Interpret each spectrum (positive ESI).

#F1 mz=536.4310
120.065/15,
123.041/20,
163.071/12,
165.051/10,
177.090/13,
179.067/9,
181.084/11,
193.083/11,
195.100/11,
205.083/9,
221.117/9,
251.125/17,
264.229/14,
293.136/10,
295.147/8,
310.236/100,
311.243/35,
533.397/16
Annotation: Ion formula probably C32H58NO5+. (p = 0.80). Observed at 583 s.
Fragment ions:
  m/z 120.065 C4H10NO3+
  m/z 177.090 C11H13O2+
  m/z 221.117 C13H17O3+
  m/z 310.236 C18H32NO3+

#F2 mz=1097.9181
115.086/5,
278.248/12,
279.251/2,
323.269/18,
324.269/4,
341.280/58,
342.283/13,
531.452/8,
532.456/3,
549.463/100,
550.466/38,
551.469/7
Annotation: Ion formula probably C66H121N4O8+. This ion alone may not settle the call. Much of the strong signal is not assigned to this ion. Observed at 549 s.

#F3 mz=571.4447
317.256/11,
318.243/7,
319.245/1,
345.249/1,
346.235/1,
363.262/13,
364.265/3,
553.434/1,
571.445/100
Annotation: C33H60N2NaO4+; most likely C33H60N2O4 as [M+Na]+. No structure assigned. Likely class: Carboxylic acids and derivatives. This ion alone may not settle the call. (p = 0.86). Observed at 549 s.
Fragment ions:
  m/z 317.256 C18H34N2NaO+
  m/z 318.243 C20H32NO2+
  m/z 345.249 C19H34N2NaO2+
  m/z 346.235 C19H33NNaO3+
  m/z 553.434 C33H58N2NaO3+ (loss of H2O)
  m/z 571.445 precursor

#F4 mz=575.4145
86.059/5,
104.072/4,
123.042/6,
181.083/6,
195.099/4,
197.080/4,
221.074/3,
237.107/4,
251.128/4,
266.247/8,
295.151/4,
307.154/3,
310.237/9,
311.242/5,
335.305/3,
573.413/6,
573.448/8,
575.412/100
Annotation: Low-mass fragments fit 86.059 C4H8NO+. Observed at 569 s.

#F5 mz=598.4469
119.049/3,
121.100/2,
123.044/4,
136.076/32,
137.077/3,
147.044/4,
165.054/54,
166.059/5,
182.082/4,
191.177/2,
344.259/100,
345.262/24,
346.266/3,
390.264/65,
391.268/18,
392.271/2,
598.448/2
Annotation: Ion formula probably C37H60NO5+. (p = 0.61). Observed at 601 s.
Fragment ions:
  m/z 136.076 C8H10NO+
  m/z 147.044 C9H7O2+
  m/z 165.054 C9H9O3+
  m/z 344.259 C22H34NO2+
  m/z 390.264 C23H36NO4+
  m/z 598.448 precursor

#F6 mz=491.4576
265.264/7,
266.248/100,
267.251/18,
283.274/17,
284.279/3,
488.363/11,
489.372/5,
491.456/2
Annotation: Tentative formulas, best first: C31H59N2O2+, score 0.53. The first would be C31H58N2O2 as [M+H]+. Assuming C31H59N2O2+: assigned ions: 283.274 C17H35N2O+, 266.248 C17H32NO+, 265.264 C17H33N2+. Observed at 584 s.

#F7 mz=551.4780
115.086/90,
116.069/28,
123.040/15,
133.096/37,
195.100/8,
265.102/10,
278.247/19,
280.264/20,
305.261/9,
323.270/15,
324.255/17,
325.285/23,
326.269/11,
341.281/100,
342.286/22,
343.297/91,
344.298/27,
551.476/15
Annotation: Low-mass fragments fit 133.096 C5H13N2O2+, 115.086 C5H11N2O+. Tentative formulas, best first: C33H63N2O4+, score 0.37. Observed at 564 s.

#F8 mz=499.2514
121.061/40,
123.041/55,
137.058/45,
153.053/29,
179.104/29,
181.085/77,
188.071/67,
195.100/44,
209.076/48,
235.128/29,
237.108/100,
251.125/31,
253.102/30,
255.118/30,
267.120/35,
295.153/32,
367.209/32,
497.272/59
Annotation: Mass differences fit C5H8O4 to 367.209. Observed at 572 s.

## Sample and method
Mass spectrometer: maXis
Run details: material: synthetic N-acyl amide mixture from C14:1 fatty acid; run type: standard; method: LC-MS/MS positive mode, maXis Q-ToF
Dataset: Synthetic mixtures of acyl amides
